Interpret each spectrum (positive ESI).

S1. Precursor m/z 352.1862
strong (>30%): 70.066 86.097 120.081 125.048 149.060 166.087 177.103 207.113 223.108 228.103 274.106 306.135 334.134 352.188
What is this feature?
Fragments with one fitting formula: 120.081 C8H10N+, 86.097 C5H12N+, 70.066 C4H8N+. Ranked ion formulas (unconfirmed): C17H26N3O5+ (score 0.43, explains 90%). Eluted at 6.8 min.

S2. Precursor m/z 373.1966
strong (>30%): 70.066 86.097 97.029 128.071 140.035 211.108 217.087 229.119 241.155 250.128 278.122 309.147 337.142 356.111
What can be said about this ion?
Neutral losses: C5H8O4 to 241.155. Fragments with one fitting formula: 140.035 C6H6NO3+, 128.071 C6H10NO2+, 97.029 C5H5O2+, 86.097 C5H12N+, 70.066 C4H8N+. Ranked ion formulas (unconfirmed): C17H29N2O7+ (score 0.17, explains 59%). Eluted at 6.8 min.

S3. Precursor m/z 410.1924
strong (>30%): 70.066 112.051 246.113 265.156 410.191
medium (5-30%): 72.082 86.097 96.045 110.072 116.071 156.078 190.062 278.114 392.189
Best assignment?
Fragments with one fitting formula: 156.078 C6H10N3O2+, 116.071 C5H10NO2+, 112.051 C4H6N3O+, 110.072 C5H8N3+, 96.045 C5H6NO+, 86.097 C5H12N+, 72.082 C4H10N+, 70.066 C4H8N+. Ranked ion formulas (unconfirmed): C19H28N3O7+ (score 0.49, explains 92%). Eluted at 6.8 min.

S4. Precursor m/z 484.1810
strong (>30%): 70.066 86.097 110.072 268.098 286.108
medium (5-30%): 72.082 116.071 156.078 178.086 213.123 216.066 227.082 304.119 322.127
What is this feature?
Neutral losses: C6H12O6 to 304.119. Fragments with one fitting formula: 156.078 C6H10N3O2+, 116.071 C5H10NO2+, 110.072 C5H8N3+, 86.097 C5H12N+, 72.082 C4H10N+, 70.066 C4H8N+. Eluted at 6.8 min.

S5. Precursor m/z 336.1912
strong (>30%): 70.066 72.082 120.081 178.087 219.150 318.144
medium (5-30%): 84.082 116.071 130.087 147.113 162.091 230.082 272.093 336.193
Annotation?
Best ion formula, uncertain: C17H26N3O4+. Confidence 0.54. Eluted at 6.8 min.
Possible structures for C17H25N3O4 [M+H]+ (probability): 0.09 CC(=O)NC(Cc1ccccc1)C(=O)NC(CCCCN)C(=O)O; 0.07 Phe-Val-Ala, CC(NC(=O)C(NC(=O)C(N)Cc1ccccc1)C(C)C)C(=O)O; 0.04 Val-Phe-Ala, CC(NC(=O)C(Cc1ccccc1)NC(=O)C(N)C(C)C)C(=O)O; 0.80 something else
Peak formulas, by exact mass: 70.066: C4H8N+; 72.082: C4H10N+; 84.082: C5H10N+; 116.071: C5H10NO2+; 120.081: C8H10N+; 130.087: C6H12NO2+; 147.113: C6H15N2O2+ (loss of C11H11NO2); 178.087: C10H12NO2+ (loss of C7H14N2O2); 219.150: C13H19N2O+ (loss of C4H7NO3); 336.193: C17H26N3O4+ precursor

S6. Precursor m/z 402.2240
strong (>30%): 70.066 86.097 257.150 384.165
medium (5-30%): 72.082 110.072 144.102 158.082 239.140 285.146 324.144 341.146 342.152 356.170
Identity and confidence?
Fragments with one fitting formula: 158.082 C7H12NO3+, 110.072 C5H8N3+, 86.097 C5H12N+, 72.082 C4H10N+, 70.066 C4H8N+. Eluted at 6.8 min.

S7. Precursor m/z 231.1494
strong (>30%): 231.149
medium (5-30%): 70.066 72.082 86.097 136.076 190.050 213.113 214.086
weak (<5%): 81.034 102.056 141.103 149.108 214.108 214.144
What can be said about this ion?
Fragments with one fitting formula: 149.108 C9H13N2+, 141.103 C7H13N2O+, 136.076 C8H10NO+, 86.097 C5H12N+, 81.034 C5H5O+, 72.082 C4H10N+, 70.066 C4H8N+. Eluted at 6.8 min.

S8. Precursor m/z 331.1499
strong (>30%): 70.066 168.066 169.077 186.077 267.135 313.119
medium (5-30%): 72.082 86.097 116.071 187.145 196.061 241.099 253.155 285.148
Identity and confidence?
C14H23N2O7+; most likely C14H22N2O7 as [M+H]+. No structure assigned. Confidence 0.83. Eluted at 6.8 min.
Peak formulas, by exact mass: 70.066: C4H8N+; 72.082: C4H10N+; 86.097: C5H12N+; 116.071: C5H10NO2+; 168.066: C8H10NO3+ (loss of C6H13NO4); 169.077: C11H9N2+ (loss of C3H14O7); 186.077: C8H12NO4+ (loss of C6H11NO3); 187.145: C9H19N2O2+ (loss of C5H4O5); 196.061: C9H10NO4+ (loss of C5H13NO3); 241.099: C14H13N2O2+ (loss of H10O5); 253.155: C13H21N2O3+ (loss of CH2O4); 267.135: C13H19N2O4+ (loss of CH2O2 + H2O)

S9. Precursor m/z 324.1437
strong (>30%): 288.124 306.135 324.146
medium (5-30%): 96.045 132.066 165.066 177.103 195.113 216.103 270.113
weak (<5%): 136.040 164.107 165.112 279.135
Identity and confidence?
C16H22NO6+; most likely C16H21NO6 as [M+H]+. No structure assigned. Confidence 0.82. Eluted at 6.8 min.
Peak formulas, by exact mass: 96.045: C5H6NO+; 132.066: C5H10NO3+ (loss of C11H12O3); 136.040: C7H6NO2+ (loss of C9H16O4); 164.107: C10H14NO+ (loss of C6H8O5); 216.103: C13H14NO2+ (loss of C3H8O4); 270.113: C16H16NO3+ (loss of 3 H2O); 288.124: C16H18NO4+ (loss of 2 H2O); 306.135: C16H20NO5+ (loss of H2O); 324.146: C16H22NO6+ precursor

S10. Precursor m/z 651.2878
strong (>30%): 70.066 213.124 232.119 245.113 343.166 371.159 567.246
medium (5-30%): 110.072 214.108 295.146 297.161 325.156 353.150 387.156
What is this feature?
Fragments with one fitting formula: 110.072 C5H8N3+, 70.066 C4H8N+. Eluted at 6.8 min.

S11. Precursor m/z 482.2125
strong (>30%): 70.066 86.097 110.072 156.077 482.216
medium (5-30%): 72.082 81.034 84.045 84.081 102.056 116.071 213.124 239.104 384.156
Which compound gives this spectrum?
Fragments with one fitting formula: 156.077 C6H10N3O2+, 116.071 C5H10NO2+, 110.072 C5H8N3+, 102.056 C4H8NO2+, 86.097 C5H12N+, 84.081 C5H10N+, 84.045 C4H6NO+, 81.034 C5H5O+, 72.082 C4H10N+, 70.066 C4H8N+. Ranked ion formulas (unconfirmed): C22H32N3O9+ (score 0.20, explains 96%). Eluted at 6.8 min.

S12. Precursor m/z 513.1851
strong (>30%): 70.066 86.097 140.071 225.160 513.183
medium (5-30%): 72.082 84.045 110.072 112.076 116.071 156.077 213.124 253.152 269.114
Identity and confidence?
Fragments with one fitting formula: 156.077 C6H10N3O2+, 140.071 C7H10NO2+, 116.071 C5H10NO2+, 112.076 C6H10NO+, 110.072 C5H8N3+, 86.097 C5H12N+, 84.045 C4H6NO+, 72.082 C4H10N+, 70.066 C4H8N+. Eluted at 6.9 min.

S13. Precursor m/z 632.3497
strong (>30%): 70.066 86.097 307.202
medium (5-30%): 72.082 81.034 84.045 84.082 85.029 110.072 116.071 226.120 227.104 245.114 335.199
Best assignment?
Fragments with one fitting formula: 116.071 C5H10NO2+, 110.072 C5H8N3+, 86.097 C5H12N+, 85.029 C4H5O2+, 84.082 C5H10N+, 84.045 C4H6NO+, 81.034 C5H5O+, 72.082 C4H10N+, 70.066 C4H8N+. Ranked ion formulas (unconfirmed): C28H50N5O11+ (score 0.11, explains 100%). Eluted at 6.9 min.

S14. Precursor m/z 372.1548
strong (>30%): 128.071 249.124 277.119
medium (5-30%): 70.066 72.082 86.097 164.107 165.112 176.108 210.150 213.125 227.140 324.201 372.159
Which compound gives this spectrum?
Ranked ion formulas (unconfirmed): C19H22N3O5+ (score 0.53, explains 88%). The first would be C19H21N3O5 as [M+H]+. Under C19H22N3O5+: fragment formulas: 277.119 C14H17N2O4+, 249.124 C13H17N2O3+, 213.125 C10H17N2O3+, 176.108 C11H14NO+, 164.107 C10H14NO+, 128.071 C6H10NO2+, 86.097 C5H12N+, 72.082 C4H10N+, 70.066 C4H8N+. Eluted at 6.9 min.

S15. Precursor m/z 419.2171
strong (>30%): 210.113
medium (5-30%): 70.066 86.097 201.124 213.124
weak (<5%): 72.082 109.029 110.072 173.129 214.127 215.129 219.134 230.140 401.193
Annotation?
The ion at 210.113 would be the monomer if this is a proton-bound dimer. Fragments with one fitting formula: 86.097 C5H12N+, 70.066 C4H8N+. Ranked ion formulas (unconfirmed): C22H31N2O6+ (score 0.36, explains 87%). Eluted at 6.9 min.

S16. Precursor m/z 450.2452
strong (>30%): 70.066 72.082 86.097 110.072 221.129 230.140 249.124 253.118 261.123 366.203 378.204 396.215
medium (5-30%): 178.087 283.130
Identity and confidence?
Best ion formula, uncertain: C19H36N3O9+. This ion alone may not settle the call. Confidence 0.62. Eluted at 6.9 min.
Peak formulas, by exact mass: 70.066: C4H8N+; 72.082: C4H10N+; 86.097: C5H12N+; 110.072: C5H8N3+; 178.087: C10H12NO2+; 221.129: C12H17N2O2+; 230.140: C11H20NO4+; 366.203: C18H28N3O5+ (loss of CH8O4); 378.204: C19H28N3O5+ (loss of H8O4); 396.215: C19H30N3O6+ (loss of 3 H2O)

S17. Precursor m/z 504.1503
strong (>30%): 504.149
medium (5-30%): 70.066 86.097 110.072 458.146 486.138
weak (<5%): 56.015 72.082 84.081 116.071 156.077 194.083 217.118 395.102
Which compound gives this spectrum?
Neutral losses: CH2O2 to 458.146. Fragments with one fitting formula: 116.071 C5H10NO2+, 110.072 C5H8N3+, 86.097 C5H12N+, 84.081 C5H10N+, 72.082 C4H10N+, 70.066 C4H8N+. Eluted at 6.9 min.

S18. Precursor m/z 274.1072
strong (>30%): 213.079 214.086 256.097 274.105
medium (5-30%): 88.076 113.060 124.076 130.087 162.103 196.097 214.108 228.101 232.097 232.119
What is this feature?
Neutral losses: C2H4O2 to 214.086. Fragments with one fitting formula: 162.103 C9H12N3+, 130.087 C6H12NO2+, 124.076 C7H10NO+, 113.060 C6H9O2+, 88.076 C4H10NO+. Eluted at 6.9 min.

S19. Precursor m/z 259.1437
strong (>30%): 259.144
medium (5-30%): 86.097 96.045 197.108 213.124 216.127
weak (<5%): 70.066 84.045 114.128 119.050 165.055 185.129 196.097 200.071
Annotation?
Best ion formula, uncertain: C15H19N2O2+. This ion alone may not settle the call. Confidence 0.60. Eluted at 6.9 min.
Peak formulas, by exact mass: 70.066: C4H8N+ (loss of C11H11NO2); 84.045: C4H6NO+ (loss of C11H13NO); 86.097: C5H12N+ (loss of C10H7NO2); 96.045: C5H6NO+ (loss of C10H13NO); 119.050: C8H7O+ (loss of C7H12N2O); 197.108: C13H13N2+ (loss of C2H6O2); 200.071: C12H10NO2+ (loss of C3H9N); 216.127: C13H16N2O+•; 259.144: C15H19N2O2+ precursor

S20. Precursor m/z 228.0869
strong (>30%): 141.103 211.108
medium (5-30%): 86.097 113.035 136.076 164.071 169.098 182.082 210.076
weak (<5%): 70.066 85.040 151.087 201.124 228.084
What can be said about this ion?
Best ion formula, uncertain: C10H14NO5+. This spectrum alone may not be enough to confirm it. Some main peaks are unassigned, so the spectrum may be mixed. Eluted at 6.9 min.

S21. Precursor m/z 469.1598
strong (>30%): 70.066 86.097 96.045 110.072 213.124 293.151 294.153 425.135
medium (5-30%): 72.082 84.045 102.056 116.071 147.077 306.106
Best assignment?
Fragments with one fitting formula: 147.077 C5H11N2O3+, 116.071 C5H10NO2+, 110.072 C5H8N3+, 102.056 C4H8NO2+, 96.045 C5H6NO+, 86.097 C5H12N+, 84.045 C4H6NO+, 72.082 C4H10N+, 70.066 C4H8N+. Eluted at 6.9 min.

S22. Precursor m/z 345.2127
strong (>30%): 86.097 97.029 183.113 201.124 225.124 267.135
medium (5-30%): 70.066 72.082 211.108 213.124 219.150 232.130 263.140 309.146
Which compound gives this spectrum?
Best ion formula, uncertain: C15H29N4O5+. A better scan would help confirm this. Confidence 0.70. Eluted at 6.9 min.
Possible structures for C15H28N4O5 [M+H]+ (probability): 0.13 Val-Asn-Ile, CCC(C)C(NC(=O)C(CC(N)=O)NC(=O)C(N)C(C)C)C(=O)O; 0.05 Val-Asn-Leu, CC(C)CC(NC(=O)C(CC(N)=O)NC(=O)C(N)C(C)C)C(=O)O; 0.82 something else
Peak formulas, by exact mass: 70.066: C4H8N+; 72.082: C4H10N+; 86.097: C5H12N+; 97.029: C5H5O2+; 183.113: C9H15N2O2+ (loss of C6H14N2O3); 201.124: C9H17N2O3+ (loss of C6H12N2O2); 211.108: C10H15N2O3+ (loss of C5H14N2O2); 213.124: C10H17N2O3+ (loss of C5H12N2O2); 219.150: C13H19N2O+ (loss of C2H10N2O4); 225.124: C11H17N2O3+ (loss of C4H12N2O2); 232.130: C9H18N3O4+ (loss of C6H11NO); 263.140: C14H19N2O3+ (loss of CH10N2O2); 267.135: C13H19N2O4+ (loss of C2H10N2O)

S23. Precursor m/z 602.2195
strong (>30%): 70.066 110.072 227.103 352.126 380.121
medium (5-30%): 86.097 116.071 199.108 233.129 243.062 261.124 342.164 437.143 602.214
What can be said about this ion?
Fragments with one fitting formula: 116.071 C5H10NO2+, 110.072 C5H8N3+, 86.097 C5H12N+, 70.066 C4H8N+. Ranked ion formulas (unconfirmed): C25H36N3O14+ (score 0.15, explains 100%). Eluted at 6.9 min.

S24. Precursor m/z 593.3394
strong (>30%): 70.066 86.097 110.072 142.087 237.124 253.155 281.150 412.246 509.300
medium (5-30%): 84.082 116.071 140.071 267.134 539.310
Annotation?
Neutral losses: 3 H2O to 539.310. Fragments with one fitting formula: 142.087 C7H12NO2+, 116.071 C5H10NO2+, 110.072 C5H8N3+, 86.097 C5H12N+, 84.082 C5H10N+, 70.066 C4H8N+. Eluted at 6.9 min.

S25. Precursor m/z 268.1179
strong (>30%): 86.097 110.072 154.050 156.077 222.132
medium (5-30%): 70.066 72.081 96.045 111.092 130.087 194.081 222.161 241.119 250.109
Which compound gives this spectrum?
The ion is C13H18NO5+. This ion alone may not settle the call. Eluted at 6.9 min.

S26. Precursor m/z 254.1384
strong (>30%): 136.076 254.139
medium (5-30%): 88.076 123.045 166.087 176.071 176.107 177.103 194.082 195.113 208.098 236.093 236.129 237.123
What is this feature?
C13H20NO4+; most likely C13H19NO4 as [M+H]+. No structure assigned. Confidence 0.87. Eluted at 6.9 min.
Peak formulas, by exact mass: 88.076: C4H10NO+ (loss of C9H10O3); 123.045: C7H7O2+ (loss of C6H13NO2); 136.076: C8H10NO+ (loss of C5H10O3); 166.087: C9H12NO2+ (loss of C4H8O2); 176.071: C10H10NO2+ (loss of C3H10O2); 176.107: C11H14NO+ (loss of C2H6O3); 194.082: C10H12NO3+ (loss of C3H8O); 208.098: C11H14NO3+ (loss of C2H6O); 236.129: C13H18NO3+ (loss of H2O); 254.139: C13H20NO4+ precursor

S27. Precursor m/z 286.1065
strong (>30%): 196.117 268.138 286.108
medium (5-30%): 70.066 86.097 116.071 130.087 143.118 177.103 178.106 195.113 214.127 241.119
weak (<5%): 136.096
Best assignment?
Best ion formula, uncertain: C16H16NO4+. This ion alone may not settle the call. Eluted at 6.9 min.

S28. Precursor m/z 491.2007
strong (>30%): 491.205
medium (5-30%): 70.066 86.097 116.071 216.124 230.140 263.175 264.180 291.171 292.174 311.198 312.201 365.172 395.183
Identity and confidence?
Fragments with one fitting formula: 116.071 C5H10NO2+, 86.097 C5H12N+, 70.066 C4H8N+. Eluted at 6.9 min.

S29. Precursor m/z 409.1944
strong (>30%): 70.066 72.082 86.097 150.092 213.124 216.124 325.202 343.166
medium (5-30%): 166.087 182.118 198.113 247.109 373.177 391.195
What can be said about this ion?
Fragments with one fitting formula: 150.092 C9H12NO+, 86.097 C5H12N+, 72.082 C4H10N+, 70.066 C4H8N+. Eluted at 6.9 min.

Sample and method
Source given for the study: cereal vinegar sediment (food)
Instrument: Q Exactive HF-X
Preparation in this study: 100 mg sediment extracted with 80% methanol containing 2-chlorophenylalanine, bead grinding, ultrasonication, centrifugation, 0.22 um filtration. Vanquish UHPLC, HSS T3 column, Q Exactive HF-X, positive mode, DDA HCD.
Sample: extract: 80% methanol; material: cereal vinegar sediment; method: positive mode, HSS T3, Q Exactive HF-X
Project: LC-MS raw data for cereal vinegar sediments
Keywords: cereal vinegar sediment, LC-MS
Repository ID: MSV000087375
